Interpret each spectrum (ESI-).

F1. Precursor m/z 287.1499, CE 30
VS (>60%): 59.0138 [C2H3O2-]
M (5-25%): 203.9731 227.9726
W (<5%): 73.0294 87.0088 183.0706 185.9617 228.9808
Tentative composition C14H23O6-. The spectrum may be mixed. Observed at 1012 s.

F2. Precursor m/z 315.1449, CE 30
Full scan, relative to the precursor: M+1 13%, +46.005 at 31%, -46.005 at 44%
VS (>60%): 59.0140 [C2H3O2-]
M (5-25%): 80.1020 87.0088 [C3H3O3-] 99.0453 [C5H7O2-] 110.0361 142.0955 315.1424 [precursor]
Tentative composition C15H23O7-. Observed at 1012 s.

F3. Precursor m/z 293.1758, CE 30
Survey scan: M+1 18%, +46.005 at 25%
VS (>60%): 193.1594 [C13H21O-] 293.1772 [precursor]
M (5-25%): 154.1879 167.8820 249.1850 253.8670
C17H25O4-; most likely C17H26O4 as [M-H]-. No structure assigned. Observed at 1012 s.

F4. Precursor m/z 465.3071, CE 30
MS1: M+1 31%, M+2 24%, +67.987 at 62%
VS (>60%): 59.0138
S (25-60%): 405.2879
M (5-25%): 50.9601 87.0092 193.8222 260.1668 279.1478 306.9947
Unassigned. Observed at 1012 s.

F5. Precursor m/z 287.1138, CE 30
VS (>60%): 59.0138 [C2H3O2-]
M (5-25%): 203.9736 227.9730 287.1148 [precursor]
W (<5%): 64.0321 87.0087 [C3H3O3-] 133.9588 155.0736 233.9279
Tentative composition C13H19O7-. The spectrum may be mixed. Observed at 1013 s.

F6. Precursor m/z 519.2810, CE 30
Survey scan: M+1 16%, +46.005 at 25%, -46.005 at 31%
VS (>60%): 59.0139 [C2H3O2-]
S (25-60%): 76.0551 113.0610 [C6H9O2-] 209.8001
Tentative composition C25H43O11-. A better scan would help confirm this. Observed at 1013 s.

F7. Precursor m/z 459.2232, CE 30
VS (>60%): 59.0139 [C2H3O2-]
M (5-25%): 184.7795 337.7687
Tentative composition C22H35O10-. Another ion of the same compound would help confirm this. The spectrum may be mixed. Observed at 1013 s.

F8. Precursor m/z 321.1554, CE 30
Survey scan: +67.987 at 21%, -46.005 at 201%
VS (>60%): 59.0138 [C2H3O2-]
S (25-60%): 79.0476 95.0979 113.0611 [C6H9O2-] 239.1290 [C13H19O4-]
Tentative composition C14H25O8-. Observed at 1013 s.

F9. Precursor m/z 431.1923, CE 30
VS (>60%): 59.0138 [C2H3O2-]
S (25-60%): 87.0089 [C3H3O3-]
M (5-25%): 97.0666 [C6H9O-] 97.9511 113.0610 [C6H9O2-] 139.0031 268.3280
Tentative composition C20H31O10-. The spectrum may be mixed. Observed at 1013 s.

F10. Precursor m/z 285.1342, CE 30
VS (>60%): 59.0140 [C2H3O2-]
S (25-60%): 267.1961 285.1347 [precursor]
Ion formula C14H21O6-; adduct and structure open. A better scan would help confirm this. The spectrum may be mixed. Observed at 1013 s.

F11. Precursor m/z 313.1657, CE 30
VS (>60%): 59.0139 [C2H3O2-]
S (25-60%): 87.0086 [C3H3O3-] 91.0220 313.1671 [precursor]
M (5-25%): 99.9572
Tentative composition C16H25O6-. A better scan would help confirm this. The spectrum may be mixed. Observed at 1013 s.

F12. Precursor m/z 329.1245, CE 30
VS (>60%): 59.0138 [C2H3O2-]
S (25-60%): 87.0084 [C3H3O3-] 143.0720 [C7H11O3-]
M (5-25%): 121.0606 241.9591
Tentative composition C15H21O8-. A better scan would help confirm this. The spectrum may be mixed. Observed at 1013 s.

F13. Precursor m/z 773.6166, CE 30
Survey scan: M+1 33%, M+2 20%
VS (>60%): 773.6208 [precursor]
S (25-60%): 140.0122 [C2H7NO4P-]
M (5-25%): 136.1021 203.9209 283.2652 [C18H35O2-] 450.4884
C43H86N2O7P-; most likely C43H87N2O7P as [M-H]-. No structure assigned. Likely class: Organic phosphoric acids and derivatives. A better scan would help confirm this. Observed at 1013 s.

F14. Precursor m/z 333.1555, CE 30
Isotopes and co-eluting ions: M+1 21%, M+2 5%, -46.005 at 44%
VS (>60%): 59.0140 [C2H3O2-]
S (25-60%): 87.0086 [C3H3O3-] 97.0654 [C6H9O-] 333.1524 [precursor]
M (5-25%): 59.0175
Ion formula C15H25O8-; adduct and structure open. A better scan would help confirm this. Observed at 1014 s.

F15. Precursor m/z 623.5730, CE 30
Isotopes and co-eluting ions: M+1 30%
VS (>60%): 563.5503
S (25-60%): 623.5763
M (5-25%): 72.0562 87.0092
Tentative composition C38H75N2O4-. A better scan would help confirm this. Observed at 1014 s.

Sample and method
Organism or sample type: Caenorhabditis elegans
Mass spectrometer: Thermo Orbitrap ID-X Tribrid
Method: negative mode lipidomics, C18
Genotype: osm-8(dr170) mutant
Material: whole worms (day 1 adults)
Time: day 1 adult
Medium: NGM plates with OP50, 51 mM NaCl
Sample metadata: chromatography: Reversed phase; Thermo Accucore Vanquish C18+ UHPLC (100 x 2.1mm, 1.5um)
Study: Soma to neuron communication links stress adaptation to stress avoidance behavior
